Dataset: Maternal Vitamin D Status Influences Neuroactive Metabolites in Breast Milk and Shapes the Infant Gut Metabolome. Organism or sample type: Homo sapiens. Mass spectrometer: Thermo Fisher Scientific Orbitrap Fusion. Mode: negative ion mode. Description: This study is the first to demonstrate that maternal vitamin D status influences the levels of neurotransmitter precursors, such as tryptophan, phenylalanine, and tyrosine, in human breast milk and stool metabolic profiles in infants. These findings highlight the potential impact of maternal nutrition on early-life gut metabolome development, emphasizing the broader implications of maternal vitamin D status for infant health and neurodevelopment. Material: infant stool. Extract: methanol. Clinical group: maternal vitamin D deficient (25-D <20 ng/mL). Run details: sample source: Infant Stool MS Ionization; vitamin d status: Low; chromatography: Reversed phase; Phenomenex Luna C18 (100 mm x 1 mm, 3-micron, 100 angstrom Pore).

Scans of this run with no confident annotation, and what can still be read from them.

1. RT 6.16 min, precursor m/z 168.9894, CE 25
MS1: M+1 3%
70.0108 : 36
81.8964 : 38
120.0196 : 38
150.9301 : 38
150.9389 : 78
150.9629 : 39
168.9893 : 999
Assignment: Likely inorganic or metal-containing ion.

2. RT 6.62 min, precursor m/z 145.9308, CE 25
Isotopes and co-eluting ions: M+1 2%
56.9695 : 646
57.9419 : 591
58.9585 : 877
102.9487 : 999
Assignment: Likely inorganic or metal-containing ion.

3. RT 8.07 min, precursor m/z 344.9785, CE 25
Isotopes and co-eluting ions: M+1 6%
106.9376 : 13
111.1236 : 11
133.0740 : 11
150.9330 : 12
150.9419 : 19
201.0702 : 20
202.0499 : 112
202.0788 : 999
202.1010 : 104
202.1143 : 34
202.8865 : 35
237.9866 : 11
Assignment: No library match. Candidate ion formulas, none certain: C16H11BrClN2- 0.20.

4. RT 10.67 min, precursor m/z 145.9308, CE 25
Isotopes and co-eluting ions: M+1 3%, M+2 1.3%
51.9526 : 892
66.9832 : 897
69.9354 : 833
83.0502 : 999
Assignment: Likely inorganic or metal-containing ion.

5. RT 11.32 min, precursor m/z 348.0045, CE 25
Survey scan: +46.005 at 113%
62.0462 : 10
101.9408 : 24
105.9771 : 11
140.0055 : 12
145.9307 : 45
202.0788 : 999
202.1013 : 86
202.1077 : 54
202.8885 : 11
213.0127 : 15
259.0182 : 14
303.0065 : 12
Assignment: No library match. Candidate ion formulas, none certain: C16H12BrFNO2- 0.16.

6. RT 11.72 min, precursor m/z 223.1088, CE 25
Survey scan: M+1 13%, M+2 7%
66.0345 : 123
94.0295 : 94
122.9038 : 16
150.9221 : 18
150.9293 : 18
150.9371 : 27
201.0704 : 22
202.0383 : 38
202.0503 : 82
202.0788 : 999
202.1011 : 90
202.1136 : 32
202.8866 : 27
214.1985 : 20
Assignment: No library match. Formula: undetermined.

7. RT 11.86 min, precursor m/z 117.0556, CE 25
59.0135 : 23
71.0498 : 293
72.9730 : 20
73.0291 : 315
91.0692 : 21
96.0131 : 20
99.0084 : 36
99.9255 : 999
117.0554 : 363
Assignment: Ion formula C5H9O3-; adduct and structure open. The spectrum may be mixed.

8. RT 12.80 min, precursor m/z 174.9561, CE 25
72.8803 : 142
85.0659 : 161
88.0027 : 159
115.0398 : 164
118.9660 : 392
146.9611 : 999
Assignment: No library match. Formula: undetermined. Neutral losses: CO to 146.9611.

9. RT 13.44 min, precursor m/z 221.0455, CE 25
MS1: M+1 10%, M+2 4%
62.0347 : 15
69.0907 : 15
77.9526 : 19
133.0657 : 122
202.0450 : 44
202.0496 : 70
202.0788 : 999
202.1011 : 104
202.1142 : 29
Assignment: Best ion formula, uncertain: C11H9O5-. Much of the strong signal is not assigned to this ion.

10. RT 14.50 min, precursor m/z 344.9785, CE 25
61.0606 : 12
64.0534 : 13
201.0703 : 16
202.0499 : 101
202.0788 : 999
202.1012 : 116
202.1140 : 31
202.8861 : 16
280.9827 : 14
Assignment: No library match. Candidate ion formulas, none certain: C16H11BrClN2- 0.18.

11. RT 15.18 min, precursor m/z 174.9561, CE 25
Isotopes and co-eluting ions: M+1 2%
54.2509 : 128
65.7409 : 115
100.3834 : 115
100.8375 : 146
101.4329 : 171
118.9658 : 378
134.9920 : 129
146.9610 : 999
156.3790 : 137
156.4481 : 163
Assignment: Best ion formula, uncertain: CH5O6P2-. Much of the strong signal is not assigned to this ion.

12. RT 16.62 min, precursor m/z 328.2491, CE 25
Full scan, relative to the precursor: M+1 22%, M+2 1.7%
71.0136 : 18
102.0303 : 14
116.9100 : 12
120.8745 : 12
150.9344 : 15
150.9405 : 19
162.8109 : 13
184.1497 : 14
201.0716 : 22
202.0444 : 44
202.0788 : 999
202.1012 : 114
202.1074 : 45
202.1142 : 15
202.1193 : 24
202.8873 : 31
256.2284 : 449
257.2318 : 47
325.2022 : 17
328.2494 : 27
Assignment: Likely formula C18H35NO4 ([M-H]-, ion C18H34NO4-). Much of the strong signal is not assigned to this ion.

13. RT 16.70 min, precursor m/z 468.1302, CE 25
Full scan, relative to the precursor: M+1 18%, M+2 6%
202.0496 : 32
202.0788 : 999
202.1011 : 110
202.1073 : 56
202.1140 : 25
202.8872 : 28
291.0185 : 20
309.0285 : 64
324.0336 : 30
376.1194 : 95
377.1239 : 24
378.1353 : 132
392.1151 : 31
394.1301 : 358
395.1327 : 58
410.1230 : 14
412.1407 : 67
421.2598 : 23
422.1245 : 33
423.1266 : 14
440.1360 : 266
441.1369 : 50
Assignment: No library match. Formula: undetermined. Neutral losses: CO to 440.1360, C2H2O3 to 394.1301.

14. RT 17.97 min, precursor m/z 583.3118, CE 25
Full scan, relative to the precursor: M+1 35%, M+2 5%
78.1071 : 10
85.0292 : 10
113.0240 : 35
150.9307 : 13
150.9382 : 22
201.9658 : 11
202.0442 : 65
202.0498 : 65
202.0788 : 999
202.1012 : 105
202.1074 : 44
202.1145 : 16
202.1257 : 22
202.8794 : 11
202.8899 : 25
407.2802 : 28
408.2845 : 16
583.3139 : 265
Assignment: Best ion formula, uncertain: C30H47O11-.
Structure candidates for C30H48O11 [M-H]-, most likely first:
- 0.04 Cholic acid glucuronide, CC(CCC(=O)O)C1CCC2C3C(O)CC4CC(OC5OC(C(=O)O)C(O)C(O)C5O)CCC4(C)C3CC(O)C12C
- 0.04 choloyl-24-O-(beta-glucuronate), CC(CCC(=O)OC1OC(C(=O)O)C(O)C(O)C1O)C1CCC2C3C(O)CC4CC(O)CCC4(C)C3CC(O)C12C
- 0.04 hyocholoyl-24-O-(beta-glucuronate), CC(CCC(=O)OC1OC(C(=O)O)C(O)C(O)C1O)C1CCC2C3C(O)C(O)C4CC(O)CCC4(C)C3CCC12C
- 0.88 other

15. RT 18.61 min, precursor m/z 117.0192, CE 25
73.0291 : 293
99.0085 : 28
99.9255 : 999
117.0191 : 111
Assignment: Likely formula C4H6O4 ([M-H]-, ion C4H5O4-). The spectrum may be mixed.

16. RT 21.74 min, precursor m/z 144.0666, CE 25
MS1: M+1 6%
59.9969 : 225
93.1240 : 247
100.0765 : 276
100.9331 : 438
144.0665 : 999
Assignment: Ion formula C6H10NO3-; adduct and structure open.

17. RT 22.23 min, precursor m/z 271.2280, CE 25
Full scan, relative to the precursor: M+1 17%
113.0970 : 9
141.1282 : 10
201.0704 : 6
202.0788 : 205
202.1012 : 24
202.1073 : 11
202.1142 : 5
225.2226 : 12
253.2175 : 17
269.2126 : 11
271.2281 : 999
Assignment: Best ion formula, uncertain: C16H31O3-. This spectrum alone may not be enough to confirm it.

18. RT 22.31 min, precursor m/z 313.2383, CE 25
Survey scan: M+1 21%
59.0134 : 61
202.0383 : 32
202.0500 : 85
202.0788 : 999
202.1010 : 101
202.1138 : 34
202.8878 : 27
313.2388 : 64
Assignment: Best ion formula, uncertain: C18H33O4-. This ion alone may not settle the call. Much of the strong signal is not assigned to this ion.

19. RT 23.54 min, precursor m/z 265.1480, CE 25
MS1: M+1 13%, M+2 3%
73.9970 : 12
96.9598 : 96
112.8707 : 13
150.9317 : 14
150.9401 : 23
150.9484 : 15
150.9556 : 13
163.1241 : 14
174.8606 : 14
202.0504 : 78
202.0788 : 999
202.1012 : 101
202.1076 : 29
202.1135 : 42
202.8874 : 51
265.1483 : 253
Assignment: Ion formula C12H25O4S-; adduct and structure open. Much of the strong signal is not assigned to this ion.

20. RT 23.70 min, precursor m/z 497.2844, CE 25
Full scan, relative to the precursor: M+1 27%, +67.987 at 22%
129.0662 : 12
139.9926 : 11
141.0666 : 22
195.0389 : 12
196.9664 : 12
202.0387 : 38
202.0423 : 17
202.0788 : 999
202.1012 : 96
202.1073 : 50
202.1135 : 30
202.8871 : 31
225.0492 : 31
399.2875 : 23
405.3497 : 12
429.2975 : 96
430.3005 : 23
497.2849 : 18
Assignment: Likely formula C22H42N2O6 ([M-H+HCOONa]-, ion C23H42N2NaO8-). This ion alone may not settle the call.
Peak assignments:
- 497.2849 C23H42N2NaO8- (precursor)
- 429.2975 C22H41N2O6-

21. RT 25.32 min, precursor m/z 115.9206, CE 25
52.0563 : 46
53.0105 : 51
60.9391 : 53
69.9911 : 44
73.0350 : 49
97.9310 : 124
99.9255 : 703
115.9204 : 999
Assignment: Likely inorganic or metal-containing ion.

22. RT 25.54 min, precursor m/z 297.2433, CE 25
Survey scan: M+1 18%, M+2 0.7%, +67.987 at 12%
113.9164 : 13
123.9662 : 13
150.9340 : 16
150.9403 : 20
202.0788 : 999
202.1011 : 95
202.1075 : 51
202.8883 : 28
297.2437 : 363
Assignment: Likely formula C18H34O3 ([M-H]-, ion C18H33O3-). Much of the strong signal is not assigned to this ion.
